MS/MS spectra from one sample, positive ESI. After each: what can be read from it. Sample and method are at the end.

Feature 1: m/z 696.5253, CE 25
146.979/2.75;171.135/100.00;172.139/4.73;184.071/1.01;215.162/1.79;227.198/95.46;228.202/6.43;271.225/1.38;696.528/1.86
The ion is C36H74NO11+. Much of the strong signal is not assigned to this ion.

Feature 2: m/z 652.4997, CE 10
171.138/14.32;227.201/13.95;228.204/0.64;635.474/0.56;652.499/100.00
Tentatively CCCCCCCCCCCC(=O)OCCOCCOCCOCCOCCOCCOCCOC(=O)CCCCCCC or a related isomer (C34H66O10, [M+NH4]+).
Assigned peaks: 171.138 = C10H19O2+; 227.201 = C14H27O2+; 652.499 = C34H70NO10+ (precursor)
Chance of each structure for C34H66O10 [M+NH4]+: 68% CCCCCCCCCCCC(=O)OCCOCCOCCOCCOCCOCCOCCOC(=O)CCCCCCC; 32% none of these

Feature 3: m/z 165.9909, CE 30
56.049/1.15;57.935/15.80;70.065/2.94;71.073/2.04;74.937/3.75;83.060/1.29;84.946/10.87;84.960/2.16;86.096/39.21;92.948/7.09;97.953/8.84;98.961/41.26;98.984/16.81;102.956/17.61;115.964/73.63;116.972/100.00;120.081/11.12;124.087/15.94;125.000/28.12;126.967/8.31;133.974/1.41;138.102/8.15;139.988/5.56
Likely inorganic or metal-containing ion.

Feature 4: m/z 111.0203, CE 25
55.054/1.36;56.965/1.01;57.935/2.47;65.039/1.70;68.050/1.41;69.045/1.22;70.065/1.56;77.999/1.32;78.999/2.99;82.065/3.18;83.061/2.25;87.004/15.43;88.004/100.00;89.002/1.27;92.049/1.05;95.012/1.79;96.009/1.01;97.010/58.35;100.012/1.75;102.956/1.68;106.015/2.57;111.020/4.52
Likely inorganic or metal-containing ion. This scan alone may not settle the call.

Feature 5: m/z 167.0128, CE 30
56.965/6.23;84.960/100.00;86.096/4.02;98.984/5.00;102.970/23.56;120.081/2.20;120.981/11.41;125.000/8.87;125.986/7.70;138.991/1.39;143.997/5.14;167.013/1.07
Likely inorganic or metal-containing ion.

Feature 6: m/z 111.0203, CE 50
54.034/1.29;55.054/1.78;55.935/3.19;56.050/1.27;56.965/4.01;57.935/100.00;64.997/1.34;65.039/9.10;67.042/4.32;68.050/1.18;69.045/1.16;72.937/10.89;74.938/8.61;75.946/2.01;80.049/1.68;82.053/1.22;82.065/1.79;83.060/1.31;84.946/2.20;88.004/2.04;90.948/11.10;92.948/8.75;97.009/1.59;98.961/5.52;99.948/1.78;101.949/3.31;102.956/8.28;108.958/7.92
Likely inorganic or metal-containing ion.

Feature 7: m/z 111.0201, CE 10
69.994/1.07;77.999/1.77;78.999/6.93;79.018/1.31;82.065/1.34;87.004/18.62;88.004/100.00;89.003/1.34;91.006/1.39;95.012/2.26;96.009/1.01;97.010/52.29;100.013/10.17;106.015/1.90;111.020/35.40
Likely inorganic or metal-containing ion. This scan alone may not settle the call.

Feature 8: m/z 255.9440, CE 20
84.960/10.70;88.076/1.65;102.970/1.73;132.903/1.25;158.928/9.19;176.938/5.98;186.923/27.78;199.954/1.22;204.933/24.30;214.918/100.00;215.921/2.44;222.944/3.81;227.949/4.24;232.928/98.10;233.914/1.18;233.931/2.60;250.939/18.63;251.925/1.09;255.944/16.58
Likely inorganic or metal-containing ion.

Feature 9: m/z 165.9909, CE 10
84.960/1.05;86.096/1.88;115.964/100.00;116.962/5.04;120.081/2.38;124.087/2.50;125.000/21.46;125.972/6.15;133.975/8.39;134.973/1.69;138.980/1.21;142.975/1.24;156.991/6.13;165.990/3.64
Likely inorganic or metal-containing ion.

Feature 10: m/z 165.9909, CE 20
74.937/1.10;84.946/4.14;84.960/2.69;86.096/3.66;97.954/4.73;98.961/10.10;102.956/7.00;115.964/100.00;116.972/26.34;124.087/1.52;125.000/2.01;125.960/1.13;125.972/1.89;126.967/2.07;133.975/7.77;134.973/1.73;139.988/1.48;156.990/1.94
Likely inorganic or metal-containing ion.

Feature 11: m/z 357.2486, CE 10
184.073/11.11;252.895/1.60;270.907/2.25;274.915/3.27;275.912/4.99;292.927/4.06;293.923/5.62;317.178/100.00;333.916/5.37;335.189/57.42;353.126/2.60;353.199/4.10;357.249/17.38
Tentative composition C17H33N4O4+. This spectrum alone may not be enough to confirm it. Much of the strong signal is not assigned to this ion.

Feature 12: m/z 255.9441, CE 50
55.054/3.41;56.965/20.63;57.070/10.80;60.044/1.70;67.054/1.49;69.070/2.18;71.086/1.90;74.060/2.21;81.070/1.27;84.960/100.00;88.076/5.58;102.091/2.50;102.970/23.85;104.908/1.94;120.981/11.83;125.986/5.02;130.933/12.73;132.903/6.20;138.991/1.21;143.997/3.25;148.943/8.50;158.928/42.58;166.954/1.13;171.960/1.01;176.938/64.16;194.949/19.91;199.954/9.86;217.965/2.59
Likely inorganic or metal-containing ion.

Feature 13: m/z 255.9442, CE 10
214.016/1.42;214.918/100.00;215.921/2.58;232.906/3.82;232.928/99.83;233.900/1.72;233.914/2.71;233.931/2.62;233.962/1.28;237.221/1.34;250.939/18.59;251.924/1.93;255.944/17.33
Likely inorganic or metal-containing ion.

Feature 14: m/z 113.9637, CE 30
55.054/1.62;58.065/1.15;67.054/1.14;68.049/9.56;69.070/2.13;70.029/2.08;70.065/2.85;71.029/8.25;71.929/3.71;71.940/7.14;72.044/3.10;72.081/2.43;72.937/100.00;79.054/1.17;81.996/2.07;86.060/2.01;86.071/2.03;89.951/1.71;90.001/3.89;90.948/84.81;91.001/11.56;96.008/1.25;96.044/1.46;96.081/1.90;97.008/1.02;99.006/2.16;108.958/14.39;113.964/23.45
Probably not a sample metabolite as such: iron adduct ion, FeC2H4NO+.

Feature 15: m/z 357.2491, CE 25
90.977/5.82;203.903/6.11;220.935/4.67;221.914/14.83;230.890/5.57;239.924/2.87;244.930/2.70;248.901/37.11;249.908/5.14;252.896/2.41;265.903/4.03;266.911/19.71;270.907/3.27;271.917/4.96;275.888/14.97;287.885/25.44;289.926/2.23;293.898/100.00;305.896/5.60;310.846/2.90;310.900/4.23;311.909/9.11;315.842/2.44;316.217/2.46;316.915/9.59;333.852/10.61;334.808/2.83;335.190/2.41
Tentative composition C17H33N4O4+. This spectrum alone may not be enough to confirm it. Much of the strong signal is not assigned to this ion.

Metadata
Organism listed for the study: Homo sapiens
Project: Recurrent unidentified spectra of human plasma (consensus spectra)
